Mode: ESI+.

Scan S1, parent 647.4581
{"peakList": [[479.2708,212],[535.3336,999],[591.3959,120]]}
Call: [M+H]+ of C42H63O3P; probably Irgafos 168, CC(C)(C)c1ccc(OP(Oc2ccc(C(C)(C)C)cc2C(C)(C)C)Oc2ccc(C(C)(C)C)cc2C(C)(C)C)c(C(C)(C)C)c1 or a near isomer. Class: Benzene and substituted derivatives. Estimated probability 0.72. Retention 56.8 min.
Peak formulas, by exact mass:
- 591.3959 C38H56O3P+ loss of C4H8
- 535.3336 C34H48O3P+ loss of C8H16
- 479.2708 C30H40O3P+ loss of C12H24
Structure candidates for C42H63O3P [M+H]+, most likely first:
- Irgafos 168, CC(C)(C)c1ccc(OP(Oc2ccc(C(C)(C)C)cc2C(C)(C)C)Oc2ccc(C(C)(C)C)cc2C(C)(C)C)c(C(C)(C)C)c1 0.41
- none of these 0.59

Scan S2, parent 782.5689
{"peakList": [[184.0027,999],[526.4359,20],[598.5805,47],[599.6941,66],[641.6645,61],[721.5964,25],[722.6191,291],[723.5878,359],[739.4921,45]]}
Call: Best ion formula, uncertain: C44H81NO8P+. This scan alone may not settle the call. Estimated probability 0.70. Retention 57.1 min.

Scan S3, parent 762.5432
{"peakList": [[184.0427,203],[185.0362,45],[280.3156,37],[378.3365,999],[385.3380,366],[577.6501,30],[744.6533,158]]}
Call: Tentatively the lipid PC 36:5 (C44H78NO8P, [M+H-H2O]+). Estimated probability 0.57. Retention 57.3 min.
Peak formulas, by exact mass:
- 378.3365 C24H44NO2+
- 185.0362 C8H10O3P+

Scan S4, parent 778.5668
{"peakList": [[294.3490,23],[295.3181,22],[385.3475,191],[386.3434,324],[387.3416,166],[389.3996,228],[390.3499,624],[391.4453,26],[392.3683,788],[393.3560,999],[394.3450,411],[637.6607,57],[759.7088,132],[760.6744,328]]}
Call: Best ion formula, uncertain: C45H79NO7P+. What was isolated is the M+2 isotope of that ion. Retention 58.5 min.

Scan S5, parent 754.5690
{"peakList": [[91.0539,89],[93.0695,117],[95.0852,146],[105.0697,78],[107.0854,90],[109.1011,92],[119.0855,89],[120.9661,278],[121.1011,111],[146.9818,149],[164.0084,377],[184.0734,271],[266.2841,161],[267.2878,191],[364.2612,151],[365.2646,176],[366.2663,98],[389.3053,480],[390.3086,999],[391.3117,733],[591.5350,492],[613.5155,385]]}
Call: By mass alone: 121.1011 C9H13+, 119.0855 C9H11+, 109.1011 C8H13+, 107.0854 C8H11+, 105.0697 C8H9+, 95.0852 C7H11+, 93.0695 C7H9+, 91.0539 C7H7+. No confident formula. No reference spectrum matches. Retention 58.6 min.

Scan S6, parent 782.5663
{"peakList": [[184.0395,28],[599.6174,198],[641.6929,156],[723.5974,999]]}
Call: Ion formula C42H82NNaO8P+; adduct and structure open. This scan alone may not settle the call. Retention 59.1 min.

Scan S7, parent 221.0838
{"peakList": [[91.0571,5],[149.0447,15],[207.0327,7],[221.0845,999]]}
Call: Reads as siloxane background ion. Estimated probability 0.95. Retention 59.4 min.

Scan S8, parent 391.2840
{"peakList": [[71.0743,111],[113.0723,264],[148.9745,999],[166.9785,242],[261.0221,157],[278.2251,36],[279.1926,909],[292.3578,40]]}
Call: Best ion formula, uncertain: C24H39O4+. Much of the strong signal is not assigned to this ion. Retention 59.6 min.

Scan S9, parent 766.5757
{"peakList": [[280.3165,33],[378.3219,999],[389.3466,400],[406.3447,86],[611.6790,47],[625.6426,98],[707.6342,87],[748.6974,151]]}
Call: Ion formula C44H81NO7P+; adduct and structure open. This scan alone may not settle the call. Retention 60.1 min.

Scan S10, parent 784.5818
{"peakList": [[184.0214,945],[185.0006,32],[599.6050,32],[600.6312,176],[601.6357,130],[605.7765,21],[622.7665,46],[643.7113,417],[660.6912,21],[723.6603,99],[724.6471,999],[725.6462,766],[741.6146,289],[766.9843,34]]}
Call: Best ion formula, uncertain: C42H84NNaO8P+. Much of the strong signal is not assigned to this ion. Retention 60.2 min.

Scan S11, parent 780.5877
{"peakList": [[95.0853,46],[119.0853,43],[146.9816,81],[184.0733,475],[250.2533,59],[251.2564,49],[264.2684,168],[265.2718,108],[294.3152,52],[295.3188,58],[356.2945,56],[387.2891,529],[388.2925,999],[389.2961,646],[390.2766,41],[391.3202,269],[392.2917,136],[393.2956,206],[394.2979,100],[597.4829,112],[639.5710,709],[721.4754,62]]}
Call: Best ion formula, uncertain: C45H83NO7P+. This scan alone may not settle the call. Estimated probability 0.78. Retention 60.5 min.
Peak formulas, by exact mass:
- 639.5710 C43H75O3+ loss of C2H8NO4P
- 597.4829 C32H70O7P+ loss of C13H13N
- 392.2917 C20H43NO4P+
- 391.3202 C25H43O3+
- 390.2766 C20H41NO4P+
- 387.2891 C25H39O3+
- 356.2945 C24H38NO+
- 294.3152 C20H40N+
- 264.2684 C18H34N+
- 250.2533 C17H32N+
- 184.0733 C5H15NO4P+
- 119.0853 C9H11+
- 95.0853 C7H11+

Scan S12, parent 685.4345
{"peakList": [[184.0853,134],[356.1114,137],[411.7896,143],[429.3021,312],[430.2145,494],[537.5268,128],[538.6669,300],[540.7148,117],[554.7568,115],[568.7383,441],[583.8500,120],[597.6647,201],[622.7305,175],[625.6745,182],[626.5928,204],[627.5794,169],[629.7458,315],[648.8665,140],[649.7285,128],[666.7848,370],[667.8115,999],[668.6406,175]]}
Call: Ion formula C42H63NaO4P+; adduct and structure open. This ion alone may not settle the call. Retention 60.8 min.

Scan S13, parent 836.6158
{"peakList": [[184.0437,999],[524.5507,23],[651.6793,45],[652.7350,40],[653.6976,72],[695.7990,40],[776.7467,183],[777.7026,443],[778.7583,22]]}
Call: Best ion formula, uncertain: C48H87NO8P+. Estimated probability 0.65. Retention 60.9 min.
Peak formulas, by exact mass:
- 651.6793 C47H87+ loss of CNO8P

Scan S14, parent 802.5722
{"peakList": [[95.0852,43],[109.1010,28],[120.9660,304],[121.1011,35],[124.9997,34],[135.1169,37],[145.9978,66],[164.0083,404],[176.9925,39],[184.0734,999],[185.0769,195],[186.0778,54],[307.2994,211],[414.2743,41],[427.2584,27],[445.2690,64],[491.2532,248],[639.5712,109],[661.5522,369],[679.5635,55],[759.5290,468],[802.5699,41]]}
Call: Best ion formula, uncertain: C45H82NNaO7P+. Class: Glycerophospholipids. Estimated probability 0.88. Retention 61.5 min.
Peak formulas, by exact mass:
- 802.5699 precursor
- 759.5290 C43H77NaO7P+ loss of C2H5N
- 661.5522 C43H74NaO3+ loss of C2H8NO4P
- 639.5712 C43H75O3+ loss of C2H7NNaO4P
- 491.2532 C25H41NaO6P+
- 445.2690 C21H43NaO6P+
- 414.2743 C20H42NNaO4P+
- 307.2994 C21H39O+
- 164.0083 C2H8NNaO4P+
- 145.9978 C2H6NNaO3P+
- 95.0852 C7H11+

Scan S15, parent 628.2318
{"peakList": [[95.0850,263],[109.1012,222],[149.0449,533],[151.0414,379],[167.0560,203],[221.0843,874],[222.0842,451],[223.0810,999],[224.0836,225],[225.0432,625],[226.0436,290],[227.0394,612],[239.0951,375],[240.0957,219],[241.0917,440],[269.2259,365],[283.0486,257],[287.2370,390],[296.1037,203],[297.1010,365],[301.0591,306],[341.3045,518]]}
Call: By mass alone: 167.0560 C6H7N4O2+, 109.1012 C8H13+, 95.0850 C7H11+. No confident formula. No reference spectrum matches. Retention 62.1 min.

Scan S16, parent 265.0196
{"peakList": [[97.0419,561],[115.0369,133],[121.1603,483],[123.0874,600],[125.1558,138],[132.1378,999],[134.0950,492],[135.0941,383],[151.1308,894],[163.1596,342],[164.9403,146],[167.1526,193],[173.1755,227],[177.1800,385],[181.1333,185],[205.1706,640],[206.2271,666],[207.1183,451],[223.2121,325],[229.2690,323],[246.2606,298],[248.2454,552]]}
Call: No confident formula. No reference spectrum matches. Retention 62.2 min.

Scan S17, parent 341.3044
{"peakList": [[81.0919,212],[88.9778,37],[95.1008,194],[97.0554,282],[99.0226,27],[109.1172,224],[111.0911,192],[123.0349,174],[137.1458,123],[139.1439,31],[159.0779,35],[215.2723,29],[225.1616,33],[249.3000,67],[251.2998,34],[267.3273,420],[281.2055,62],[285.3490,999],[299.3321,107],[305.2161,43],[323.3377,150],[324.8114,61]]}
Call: Ion formula C21H41O3+; adduct and structure open. This scan alone may not settle the call. Much of the strong signal is not assigned to this ion. Retention 62.4 min.

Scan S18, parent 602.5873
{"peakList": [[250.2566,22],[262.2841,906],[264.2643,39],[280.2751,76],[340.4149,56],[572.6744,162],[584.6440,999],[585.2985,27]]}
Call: Ion formula C40H76NO2+; adduct and structure open. This scan alone may not settle the call. Much of the strong signal is not assigned to this ion. Retention 62.6 min.

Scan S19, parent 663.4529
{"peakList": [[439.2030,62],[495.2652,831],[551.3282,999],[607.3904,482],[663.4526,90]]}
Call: [M+H]+ of C42H63O4P, probably Tris(2,4-di-tert-butylphenyl)phosphate, CC(C)(C)c1ccc(OP(=O)(Oc2ccc(C(C)(C)C)cc2C(C)(C)C)Oc2ccc(C(C)(C)C)cc2C(C)(C)C)c(C(C)(C)C)c1. Class: Organic phosphoric acids and derivatives. Estimated probability 0.80. Retention 63.2 min.
Peak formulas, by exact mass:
- 663.4526 precursor
- 607.3904 C38H56O4P+ loss of C4H8
- 551.3282 C34H48O4P+ loss of C8H16
- 495.2652 C30H40O4P+ loss of C12H24
- 439.2030 C26H32O4P+
Structure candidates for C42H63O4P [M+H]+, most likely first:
- Tris(2,4-di-tert-butylphenyl)phosphate, CC(C)(C)c1ccc(OP(=O)(Oc2ccc(C(C)(C)C)cc2C(C)(C)C)Oc2ccc(C(C)(C)C)cc2C(C)(C)C)c(C(C)(C)C)c1 0.80
- tris(3,5-ditert-butylphenyl) phosphate, CC(C)(C)c1cc(OP(=O)(Oc2cc(C(C)(C)C)cc(C(C)(C)C)c2)Oc2cc(C(C)(C)C)cc(C(C)(C)C)c2)cc(C(C)(C)C)c1 0.04
- none of these 0.16

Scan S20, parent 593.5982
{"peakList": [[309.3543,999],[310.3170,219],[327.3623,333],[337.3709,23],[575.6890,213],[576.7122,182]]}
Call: Ion formula C38H77N2O2+; adduct and structure open. This scan alone may not settle the call. Retention 63.3 min.

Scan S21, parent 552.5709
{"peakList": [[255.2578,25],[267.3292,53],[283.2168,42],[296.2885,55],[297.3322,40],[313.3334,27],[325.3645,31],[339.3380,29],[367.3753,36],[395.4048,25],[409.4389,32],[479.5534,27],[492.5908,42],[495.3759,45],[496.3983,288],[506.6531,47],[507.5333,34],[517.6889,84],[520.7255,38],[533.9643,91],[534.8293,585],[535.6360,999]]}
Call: Best ion formula, uncertain: C36H74NO2+. This scan alone may not settle the call. Much of the strong signal is not assigned to this ion. Retention 63.4 min.

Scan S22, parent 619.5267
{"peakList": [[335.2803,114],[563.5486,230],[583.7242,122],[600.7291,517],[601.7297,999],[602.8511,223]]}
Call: Reads as inorganic or metal-containing ion. Estimated probability 0.65. Retention 63.8 min.

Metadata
Organism: Homo sapiens
MS platform: LTQ Orbitrap Velos
Sample metadata: material: primary lung fibroblasts; method: lipidomics LC-MS/MS, positive mode, HSS T3, LTQ Orbitrap Velos; time: 0 h; treatment: icMERS-CoV infection
Project: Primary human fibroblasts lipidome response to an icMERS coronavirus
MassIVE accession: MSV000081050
